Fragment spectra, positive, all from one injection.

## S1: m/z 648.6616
648.665=100 [C43H86NO2+ (precursor)] 630.656=33 [C43H84NO+ (H2O lost)] 282.314=19 [C19H40N+] 300.326=4 [C19H42NO+] 366.372=2 [C24H48NO+] 646.378=2 366.344=1
ID: Ion formula probably C43H86NO2+. This scan alone may not settle the call. Estimated probability 0.82. Observed at 9.0 min.

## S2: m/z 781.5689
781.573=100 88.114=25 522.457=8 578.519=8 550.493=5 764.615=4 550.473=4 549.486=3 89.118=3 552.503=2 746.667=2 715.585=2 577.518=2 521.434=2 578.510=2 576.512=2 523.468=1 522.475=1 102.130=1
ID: Ion formula probably C47H82KO6+. This ion alone may not settle the call. Observed at 9.1 min.

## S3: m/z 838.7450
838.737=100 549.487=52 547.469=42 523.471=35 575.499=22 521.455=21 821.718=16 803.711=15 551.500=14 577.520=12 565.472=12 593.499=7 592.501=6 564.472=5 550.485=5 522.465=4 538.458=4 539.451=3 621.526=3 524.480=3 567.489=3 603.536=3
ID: Losses from the precursor: NH3 to 821.718, H2O + NH3 to 803.711. Observed at 9.1 min.

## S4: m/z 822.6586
822.659=100 [C52H88NO6+ (precursor)] 599.500=57 [C39H67O4+] 525.392=16 [C34H53O4+] 527.406=10 [C34H55O4+] 523.378=8 [C34H51O4+] 805.629=4 [C52H85O6+ (NH3 lost)] 161.132=4 [C12H17+] 601.522=2
ID: Likely formula C52H84O6 ([M+NH4]+, ion C52H88NO6+). Estimated probability 0.88. Observed at 9.1 min.

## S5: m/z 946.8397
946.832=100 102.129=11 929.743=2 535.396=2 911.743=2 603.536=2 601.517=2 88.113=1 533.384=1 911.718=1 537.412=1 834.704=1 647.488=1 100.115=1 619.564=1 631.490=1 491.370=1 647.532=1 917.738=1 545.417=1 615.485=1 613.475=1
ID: Small ions: 102.129 C6H16N+, 88.113 C5H14N+. Observed at 9.2 min.

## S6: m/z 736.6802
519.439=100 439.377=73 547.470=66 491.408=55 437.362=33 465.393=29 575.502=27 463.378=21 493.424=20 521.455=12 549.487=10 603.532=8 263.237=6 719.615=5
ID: Ion formula C46H90NO5+; adduct and structure open. Much of the strong signal is not assigned to this ion. Observed at 9.2 min.

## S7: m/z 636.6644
636.664=100 [C42H86NO2+ (precursor)] 618.654=34 [C42H84NO+ (H2O lost)] 268.301=24 [C18H38N+] 368.387=7 [C24H50NO+] 286.311=5 [C18H40NO+] 601.514=2 296.331=2 [C20H42N+] 340.355=2 [C22H46NO+]
ID: Tentatively N-[(2S,3R)-3-hydroxyoctadecan-2-yl]tetracosanamide, CCCCCCCCCCCCCCCCCCCCCCCC(=O)NC(C)C(O)CCCCCCCCCCCCCCC or a related isomer (C42H85NO2, [M+H]+). Estimated probability 0.52. Observed at 9.3 min.
Ranked candidates for C42H85NO2 [M+H]+: N-[(2S,3R)-3-hydroxyoctadecan-2-yl]tetracosanamide, CCCCCCCCCCCCCCCCCCCCCCCC(=O)NC(C)C(O)CCCCCCCCCCCCCCC: 0.52; N-(1-hydroxyoctadecan-2-yl)tetracosanamide, CCCCCCCCCCCCCCCCCCCCCCCC(=O)NC(CO)CCCCCCCCCCCCCCCC: 0.05; something else: 0.43

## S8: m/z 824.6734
824.673=100 [C52H90NO6+ (precursor)] 601.518=79 [C39H69O4+] 525.394=25 [C34H53O4+] 527.409=23 [C34H55O4+] 161.133=6 [C12H17+]
ID: Ion formula probably C52H90NO6+. Observed at 9.4 min.

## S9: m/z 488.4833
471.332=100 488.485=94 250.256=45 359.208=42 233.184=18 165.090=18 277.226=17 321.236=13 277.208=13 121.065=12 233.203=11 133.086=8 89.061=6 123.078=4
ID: Small ions: 121.065 C8H9O+, 89.061 C4H9O2+. Observed at 9.7 min.

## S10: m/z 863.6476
863.649=100 [C53H92KO6+ (precursor)] 88.114=51 604.535=27 [C41H73K+•] 576.507=13 [C39H69K+•] 603.531=12 [C39H71O4+] 578.519=7 [C39H71K+•] 776.740=7 89.116=6 575.500=6 [C37H67O4+] 846.725=4 577.506=4 552.500=2 548.470=2 102.129=2
ID: Ion formula C53H92KO6+; adduct and structure open. This ion alone may not settle the call. Estimated probability 0.96. Observed at 9.7 min.

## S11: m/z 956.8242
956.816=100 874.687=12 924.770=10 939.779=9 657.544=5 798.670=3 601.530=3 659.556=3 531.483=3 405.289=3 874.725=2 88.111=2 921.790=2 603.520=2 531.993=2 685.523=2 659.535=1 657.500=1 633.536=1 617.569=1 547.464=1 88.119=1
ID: Losses from the precursor: H2O + NH3 to 921.790. Small ions: 88.111 C5H14N+. Observed at 9.8 min.

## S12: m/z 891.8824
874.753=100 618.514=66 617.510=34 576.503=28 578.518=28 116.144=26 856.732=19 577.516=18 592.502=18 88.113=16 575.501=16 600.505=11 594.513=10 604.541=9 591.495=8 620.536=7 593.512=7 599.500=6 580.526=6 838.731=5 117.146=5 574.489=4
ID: Small ions: 116.144 C7H18N+, 88.113 C5H14N+. Observed at 9.8 min.

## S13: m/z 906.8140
906.803=100 [C56H108NO7+ (precursor)] 633.542=42 [C40H73O5+] 577.515=23 607.528=21 [C38H71O5+] 619.530=13 [C39H71O5+] 591.533=8 [C38H71O4+] 889.775=8 605.524=4
ID: Ion formula probably C56H108NO7+. Observed at 9.8 min.

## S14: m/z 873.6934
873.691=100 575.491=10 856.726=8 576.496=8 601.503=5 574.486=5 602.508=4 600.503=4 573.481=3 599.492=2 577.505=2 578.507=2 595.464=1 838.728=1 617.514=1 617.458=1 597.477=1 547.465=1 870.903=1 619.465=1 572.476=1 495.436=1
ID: Ion formula C55H94NaO6+; adduct and structure open. This ion alone may not settle the call. Observed at 9.8 min.

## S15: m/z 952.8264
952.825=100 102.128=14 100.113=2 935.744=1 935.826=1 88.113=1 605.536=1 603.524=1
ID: Small ions: 102.128 C6H16N+, 88.113 C5H14N+. Observed at 9.8 min.

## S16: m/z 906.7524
906.756=100 [C58H100NO6+ (precursor)] 561.486=15 [C36H65O4+] 889.766=10 591.533=6 [C38H71O4+] 102.129=6 577.514=5 633.527=5 [C43H69O3+] 601.512=5 647.490=5 [C42H65NO4+•] 600.507=5 607.510=4 [C41H67O3+] 605.514=4 [C38H69O5+] 575.502=3 [C37H67O4+] 609.463=3 889.705=3 633.486=2 [C42H65O4+] 589.516=2 [C38H69O4+] 888.807=2 619.512=2 [C42H67O3+] 609.491=2 [C40H65O4+] 103.132=2 607.544=2 [C42H71O2+]
ID: Ion formula probably C58H100NO6+. Estimated probability 0.84. Observed at 9.9 min.

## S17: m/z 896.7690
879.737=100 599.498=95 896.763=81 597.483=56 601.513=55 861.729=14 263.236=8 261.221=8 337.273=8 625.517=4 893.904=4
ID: Ion formula C57H102NO6+; adduct and structure open. Observed at 10.0 min.

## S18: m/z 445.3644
445.367=100 [C29H49O3+ (precursor)] 307.299=27 [C21H39O+ (C8H10O2 lost)] 316.175=15 417.371=14 [C28H49O2+ (CO lost)] 151.073=10 139.075=9 [C8H11O2+] 227.138=6 165.092=5 81.074=5 385.349=4 [C27H45O+ (C2H4O2 lost)] 147.110=3 428.293=3 403.368=3 83.085=3 [C6H11+] 315.182=2 177.089=2
ID: Ion formula probably C29H49O3+. This spectrum alone may not be enough to confirm it. Estimated probability 0.64. Observed at 10.1 min.

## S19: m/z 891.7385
891.740=100 [C56H100NaO6+ (precursor)] 549.488=28 575.501=26 831.739=16 577.515=9 [C35H70NaO4+] 587.503=8 590.512=7 551.500=6 874.735=5 [C56H99NaO5+•] 577.544=5 874.754=4 589.502=3 603.520=3 611.498=3 [C38H68NaO4+] 591.523=3 604.528=3 593.536=3 60.084=3 831.781=2 59.070=2 619.543=2 594.542=2
ID: Likely formula C56H100O6 ([M+Na]+, ion C56H100NaO6+). Estimated probability 0.70. Observed at 10.3 min.

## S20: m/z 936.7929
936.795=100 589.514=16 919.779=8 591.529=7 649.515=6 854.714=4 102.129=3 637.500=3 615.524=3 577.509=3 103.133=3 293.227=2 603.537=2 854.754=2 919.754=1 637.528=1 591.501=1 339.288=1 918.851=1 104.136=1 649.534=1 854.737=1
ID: Ion formula C60H106NO6+; adduct and structure open. This scan alone may not settle the call. Observed at 10.3 min.

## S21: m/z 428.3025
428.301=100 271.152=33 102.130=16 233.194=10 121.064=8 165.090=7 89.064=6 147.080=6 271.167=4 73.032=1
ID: Ion formula probably C20H46NO6S+. This spectrum alone may not be enough to confirm it. Observed at 10.7 min.

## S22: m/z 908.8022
625.514=100 [C39H70NaO4+] 623.499=93 [C39H68NaO4+] 651.531=58 [C41H72NaO4+] 563.534=41 [C35H72NaO3+] 607.551=25 608.557=25 [C36H75NNaO4+] 606.542=20 609.551=19 891.777=15 [C57H104NaO5+ (NH3 lost)] 605.540=10 [C38H71NO4+•] 339.287=8 337.273=8 604.534=7 [C38H70NO4+] 587.538=5 637.551=5 [C41H74NaO3+] 634.571=5 [C38H77NNaO4+] 626.520=4
ID: Ion formula probably C57H107NNaO5+. This ion alone may not settle the call. Estimated probability 0.71. Observed at 10.7 min.

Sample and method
Organism or sample type: Homo sapiens
Sample: treatment: before acute exercise; material: subcutaneous adipose tissue; method: QTOF positive mode
Project: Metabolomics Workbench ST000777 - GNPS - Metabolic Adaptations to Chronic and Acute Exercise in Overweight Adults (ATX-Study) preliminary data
Tags: Metabolomics Workbench, ST000777, MS analysis
